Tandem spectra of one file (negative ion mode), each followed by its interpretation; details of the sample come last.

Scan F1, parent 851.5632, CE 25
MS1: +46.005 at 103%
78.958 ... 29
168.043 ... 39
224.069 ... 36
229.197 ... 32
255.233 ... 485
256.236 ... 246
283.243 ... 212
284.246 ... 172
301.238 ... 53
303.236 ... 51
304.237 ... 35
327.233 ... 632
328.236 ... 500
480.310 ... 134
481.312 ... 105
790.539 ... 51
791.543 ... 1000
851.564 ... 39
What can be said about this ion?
The ion is C47H81NO10P-. The selected precursor is its M+1 isotope peak. Observed at 8.8 min.

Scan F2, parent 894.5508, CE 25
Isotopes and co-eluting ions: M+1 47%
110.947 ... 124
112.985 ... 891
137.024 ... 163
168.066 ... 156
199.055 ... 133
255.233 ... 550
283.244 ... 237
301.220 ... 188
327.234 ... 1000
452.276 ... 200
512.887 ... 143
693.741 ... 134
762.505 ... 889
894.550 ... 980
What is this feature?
The ion is C48H81NO12P-. Class: Glycerophospholipids. This scan alone may not settle the call. Observed at 8.8 min.
Assigned peaks: 137.024 C7H5O3-; 168.066 C8H10NO3-; 255.233 C16H31O2-; 452.276 C25H40O7-•; 762.505 C40H75O11P-•; 894.550 precursor

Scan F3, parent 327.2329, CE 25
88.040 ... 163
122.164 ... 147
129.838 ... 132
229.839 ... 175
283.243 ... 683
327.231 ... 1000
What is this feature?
Neutral losses: CO2 to 283.243. Ranked ion formulas (unconfirmed): C22H31O2- 0.15. Observed at 8.9 min.

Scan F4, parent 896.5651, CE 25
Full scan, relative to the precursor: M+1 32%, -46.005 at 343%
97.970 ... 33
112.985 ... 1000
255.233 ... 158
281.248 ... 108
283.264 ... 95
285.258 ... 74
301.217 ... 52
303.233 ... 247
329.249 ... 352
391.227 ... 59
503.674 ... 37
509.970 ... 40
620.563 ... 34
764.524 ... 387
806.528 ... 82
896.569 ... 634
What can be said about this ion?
Tentative composition C48H83NO12P-. This ion alone may not settle the call. Observed at 9.2 min.
Assigned peaks: 255.233 C16H31O2-; 281.248 C18H33O2-; 283.264 C18H35O2-; 285.258 C21H33-; 301.217 C20H29O2-; 303.233 C20H31O2-; 329.249 C22H33O2-; 391.227 C26H31O3-; 764.524 C43H75NO8P-; 896.569 precursor

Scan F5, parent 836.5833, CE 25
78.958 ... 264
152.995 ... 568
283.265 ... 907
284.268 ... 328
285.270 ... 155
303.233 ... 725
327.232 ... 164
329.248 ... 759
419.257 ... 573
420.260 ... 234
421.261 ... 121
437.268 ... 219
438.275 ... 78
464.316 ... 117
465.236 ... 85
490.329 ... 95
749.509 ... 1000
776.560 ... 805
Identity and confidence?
Tentative composition C47H83NO9P-. The spectrum may be mixed. Observed at 9.2 min.
Assigned peaks: 152.995 C3H6O5P-; 283.265 C18H35O2-; 303.233 C20H31O2-; 327.232 C22H31O2-; 329.248 C22H33O2-; 419.257 C21H40O6P-; 437.268 C21H42O7P-; 490.329 C25H49NO6P-; 776.560 C45H79NO7P- loss of C2H4O2

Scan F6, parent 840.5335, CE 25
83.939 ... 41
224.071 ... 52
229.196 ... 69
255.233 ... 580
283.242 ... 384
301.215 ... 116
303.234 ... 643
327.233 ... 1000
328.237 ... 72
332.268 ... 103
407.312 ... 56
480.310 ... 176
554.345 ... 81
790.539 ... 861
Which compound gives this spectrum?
Tentative composition C46H80ClNO8P-. Observed at 8.4 min.
Assigned peaks: 224.071 C14H10NO2-; 229.196 C17H25-; 255.233 C16H31O2-; 283.242 C21H31-; 303.234 C20H31O2-; 327.233 C22H31O2-

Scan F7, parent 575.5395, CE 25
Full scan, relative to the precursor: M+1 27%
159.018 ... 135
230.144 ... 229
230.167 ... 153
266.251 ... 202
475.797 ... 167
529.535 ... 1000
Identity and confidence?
Ranked ion formulas (unconfirmed): C38H71O3- 0.21. Observed at 9.3 min.

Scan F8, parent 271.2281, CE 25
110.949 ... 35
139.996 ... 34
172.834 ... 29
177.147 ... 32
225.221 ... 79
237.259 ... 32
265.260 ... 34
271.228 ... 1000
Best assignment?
The ion is C16H31O3-. Observed at 8.3 min.

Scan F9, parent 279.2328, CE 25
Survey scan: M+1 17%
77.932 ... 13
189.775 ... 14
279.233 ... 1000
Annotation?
Tentative composition C18H31O2-. Possibly formed in the source. Observed at 8.5 min.

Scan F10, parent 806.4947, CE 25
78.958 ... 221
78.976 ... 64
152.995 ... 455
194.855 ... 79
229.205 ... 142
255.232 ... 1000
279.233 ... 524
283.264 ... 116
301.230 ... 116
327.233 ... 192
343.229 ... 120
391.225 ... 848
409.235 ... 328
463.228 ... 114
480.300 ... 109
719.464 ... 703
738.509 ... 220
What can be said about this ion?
A weak lead: PS 38:6, C44H74NO10P, [M-H]-. Observed at 8.4 min.
Assigned peaks: 78.958 O3P-; 152.995 C3H6O5P-; 255.232 C16H31O2-; 279.233 C18H31O2-; 283.264 C18H35O2-; 327.233 C22H31O2-; 343.229 C25H29N-•; 391.225 C19H36O6P-; 409.235 C19H38O7P-; 480.300 C27H45O5P-•; 719.464 C41H68O8P- loss of C3H5NO2

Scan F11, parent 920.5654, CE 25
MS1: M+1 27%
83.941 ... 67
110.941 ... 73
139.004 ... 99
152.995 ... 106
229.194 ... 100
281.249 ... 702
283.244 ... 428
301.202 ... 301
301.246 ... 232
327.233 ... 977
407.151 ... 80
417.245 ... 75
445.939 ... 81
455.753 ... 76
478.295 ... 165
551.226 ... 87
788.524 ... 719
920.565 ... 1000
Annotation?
Tentative composition C50H83NO12P-. Observed at 8.6 min.
Assigned peaks: 152.995 C3H6O5P-; 281.249 C18H33O2-; 283.244 C21H31-; 301.202 C16H29O5-; 327.233 C22H31O2-; 478.295 C30H40NO4-; 551.226 C24H40O12P-; 788.524 C45H75NO8P-; 920.565 precursor

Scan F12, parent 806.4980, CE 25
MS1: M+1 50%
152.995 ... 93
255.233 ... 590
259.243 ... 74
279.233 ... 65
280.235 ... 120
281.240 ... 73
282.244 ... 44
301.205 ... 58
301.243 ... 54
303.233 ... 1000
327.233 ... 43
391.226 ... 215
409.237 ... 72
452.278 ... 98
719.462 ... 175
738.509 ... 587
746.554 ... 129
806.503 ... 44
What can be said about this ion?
Likely the lipid PE 36:4 (C41H74NO8P, [M-H+HCOONa]-). This ion alone may not settle the call. Observed at 9.1 min.
Assigned peaks: 255.233 C16H31O2-; 259.243 C19H31-; 279.233 C18H31O2-; 282.244 C17H32NO2-; 303.233 C20H31O2-; 327.233 C22H31O2-; 409.237 C26H33O4-; 719.462 C39H69NaO8P- loss of C3H5NO2; 738.509 C41H73NO8P- loss of CHNaO2; 806.503 precursor

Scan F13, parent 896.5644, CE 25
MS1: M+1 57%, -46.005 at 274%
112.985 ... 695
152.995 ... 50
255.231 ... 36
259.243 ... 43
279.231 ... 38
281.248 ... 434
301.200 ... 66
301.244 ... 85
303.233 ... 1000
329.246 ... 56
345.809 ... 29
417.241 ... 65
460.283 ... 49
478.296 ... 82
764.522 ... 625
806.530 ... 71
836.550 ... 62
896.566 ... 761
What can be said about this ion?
Tentative composition C48H83NO12P-. This ion alone may not settle the call. Observed at 9.0 min.
Assigned peaks: 259.243 C19H31-; 281.248 C18H33O2-; 303.233 C20H31O2-; 417.241 C21H38O6P-; 460.283 C23H43NO6P-; 478.296 C30H40NO4-; 764.522 C43H75NO8P-; 896.566 precursor

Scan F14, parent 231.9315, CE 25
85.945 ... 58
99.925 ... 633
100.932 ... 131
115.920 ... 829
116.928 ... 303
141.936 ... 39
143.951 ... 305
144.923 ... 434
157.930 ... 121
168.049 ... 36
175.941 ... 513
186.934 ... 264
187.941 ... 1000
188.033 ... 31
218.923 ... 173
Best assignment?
Reads as inorganic or metal-containing ion. Observed at 8.9 min.

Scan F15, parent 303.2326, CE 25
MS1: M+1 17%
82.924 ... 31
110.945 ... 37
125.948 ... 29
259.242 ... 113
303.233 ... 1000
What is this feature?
The ion is C20H31O2-. Possibly formed in the source. Observed at 8.5 min.

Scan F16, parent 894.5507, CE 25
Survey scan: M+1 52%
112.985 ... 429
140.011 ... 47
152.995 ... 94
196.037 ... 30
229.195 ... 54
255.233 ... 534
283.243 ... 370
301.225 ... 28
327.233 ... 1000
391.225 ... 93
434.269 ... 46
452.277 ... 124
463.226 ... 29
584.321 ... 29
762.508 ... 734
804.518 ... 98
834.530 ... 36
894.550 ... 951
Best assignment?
Ion C48H81NO12P-, likely [M-H]- of C48H82NO12P; structure open. Class: Glycerophospholipids. Observed at 8.5 min.
Assigned peaks: 140.011 C2H7NO4P-; 152.995 C3H6O5P-; 229.195 C17H25-; 255.233 C16H31O2-; 283.243 C21H31-; 327.233 C22H31O2-; 391.225 C19H36O6P-; 434.269 C28H36NO3-; 452.277 C21H43NO7P-; 762.508 C43H73NO8P-; 804.518 C45H75NO9P- loss of C3H6O3; 894.550 precursor

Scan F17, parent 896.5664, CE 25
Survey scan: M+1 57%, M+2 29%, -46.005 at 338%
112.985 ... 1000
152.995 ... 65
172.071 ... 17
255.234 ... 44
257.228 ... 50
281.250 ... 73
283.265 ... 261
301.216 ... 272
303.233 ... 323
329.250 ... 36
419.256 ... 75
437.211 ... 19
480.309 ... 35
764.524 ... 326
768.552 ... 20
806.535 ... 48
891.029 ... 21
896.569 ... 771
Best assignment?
Tentative composition C48H83NO12P-. This ion alone may not settle the call. Observed at 9.1 min.

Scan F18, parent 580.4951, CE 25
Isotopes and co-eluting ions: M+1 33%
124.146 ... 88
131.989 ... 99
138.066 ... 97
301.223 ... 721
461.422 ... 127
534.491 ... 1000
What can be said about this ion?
Tentative composition C35H66NO5-. Observed at 8.9 min.

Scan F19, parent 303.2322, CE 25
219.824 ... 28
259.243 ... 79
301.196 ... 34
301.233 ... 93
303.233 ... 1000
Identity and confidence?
The ion is C20H31O2-. Possibly formed in the source. Observed at 8.7 min.

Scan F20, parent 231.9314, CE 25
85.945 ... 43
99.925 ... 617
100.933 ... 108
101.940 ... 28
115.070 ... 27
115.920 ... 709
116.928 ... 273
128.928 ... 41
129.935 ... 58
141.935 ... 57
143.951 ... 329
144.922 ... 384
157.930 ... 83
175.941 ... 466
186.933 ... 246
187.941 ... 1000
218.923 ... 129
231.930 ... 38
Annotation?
Reads as inorganic or metal-containing ion. Observed at 8.6 min.

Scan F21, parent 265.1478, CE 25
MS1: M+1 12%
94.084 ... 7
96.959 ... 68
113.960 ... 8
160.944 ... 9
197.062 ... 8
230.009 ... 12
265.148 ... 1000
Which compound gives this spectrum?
Likely Dodecyl sulfate, CCCCCCCCCCCCOS(=O)(=O)O or a close isomer (C12H26O4S, [M-H]-). Class: Organic sulfuric acids and derivatives. This scan alone may not settle the call. Observed at 9.3 min.
Assigned peaks: 96.959 HO4S-; 265.148 precursor
Candidates for C12H26O4S [M-H]-, with the chance of each: Dodecyl sulfate, CCCCCCCCCCCCOS(=O)(=O)O: 0.73; not listed: 0.27

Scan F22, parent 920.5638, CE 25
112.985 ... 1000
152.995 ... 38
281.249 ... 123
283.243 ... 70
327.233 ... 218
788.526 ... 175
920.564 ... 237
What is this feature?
Tentative composition C48H84NNaO12P-. This ion alone may not settle the call. Observed at 8.7 min.
Assigned peaks: 112.985 C2H2NaO4-; 281.249 C18H33O2-; 283.243 C21H31-; 327.233 C22H31O2-; 920.564 precursor

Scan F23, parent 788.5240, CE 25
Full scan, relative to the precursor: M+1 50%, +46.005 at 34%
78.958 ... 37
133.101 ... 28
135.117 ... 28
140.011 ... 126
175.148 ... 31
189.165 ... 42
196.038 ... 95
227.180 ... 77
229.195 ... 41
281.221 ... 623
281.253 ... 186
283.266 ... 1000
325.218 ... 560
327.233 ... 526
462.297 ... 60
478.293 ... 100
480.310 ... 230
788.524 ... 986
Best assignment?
The ion is C45H75NO8P-. Observed at 9.1 min.

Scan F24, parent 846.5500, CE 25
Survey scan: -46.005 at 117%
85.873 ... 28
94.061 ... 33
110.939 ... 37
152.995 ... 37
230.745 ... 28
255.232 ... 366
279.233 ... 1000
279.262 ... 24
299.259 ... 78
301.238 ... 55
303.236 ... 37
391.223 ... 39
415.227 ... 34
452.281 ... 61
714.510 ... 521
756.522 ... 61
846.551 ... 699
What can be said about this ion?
Tentative composition C44H81NO12P-. Class: Glycerophospholipids. Observed at 9.0 min.
Assigned peaks: 255.232 C16H31O2-; 279.233 C18H31O2-; 299.259 C18H35O3-; 301.238 C17H33O4-; 452.281 C28H38NO4-; 846.551 precursor

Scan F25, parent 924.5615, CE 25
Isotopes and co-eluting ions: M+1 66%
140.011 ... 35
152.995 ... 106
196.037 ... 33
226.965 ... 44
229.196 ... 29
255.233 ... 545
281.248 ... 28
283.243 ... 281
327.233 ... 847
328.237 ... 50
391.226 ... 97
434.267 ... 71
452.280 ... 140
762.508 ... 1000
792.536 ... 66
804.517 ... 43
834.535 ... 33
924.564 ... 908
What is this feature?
[M-H]- of C49H84NO13P; a weak lead is CCC=CCC=CCC=CCC=CCC=CCC=CCCC(=O)OC(COC(=O)CCCCCCCCCCCCCCC)COP(=O)(O)OCCNCC1(O)OCC(O)C(O)C1O or something close to it. Observed at 8.4 min.
Assigned peaks: 152.995 C3H6O5P-; 255.233 C16H31O2-; 283.243 C21H31-; 327.233 C22H31O2-; 391.226 C19H36O6P-; 434.267 C21H41NO6P-; 452.280 C28H38NO4-; 762.508 C43H73NO8P-; 804.517 C45H75NO9P-; 924.564 precursor
Candidates for C49H84NO13P [M-H]-, with the chance of each: CCC=CCC=CCC=CCC=CCC=CCC=CCCC(=O)OC(COC(=O)CCCCCCCCCCCCCCC)COP(=O)(O)OCCNCC1(O)OCC(O)C(O)C1O: 0.64; CCC=CCC=CCC=CCC=CCC=CCC=CCCC(=O)OC(COC1OC(COC(=O)CCCCCCCCCCCCCCC)C(O)C(O)C1O)COP(=O)(O)OCCN (in silico): 0.03; not listed: 0.33

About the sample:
Sample origin: Mus musculus
Acquired on: Thermo Q Exactive Plus Orbitrap
Sample metadata: method: negative mode, reversed phase C18; genotype: wild type; treatment: 24 h fasting, no NAC; material: liver; chromatography: Reversed phase; ACQUITY UPLC CSH C18 (100 x 2.1mm,1.7um)
Project: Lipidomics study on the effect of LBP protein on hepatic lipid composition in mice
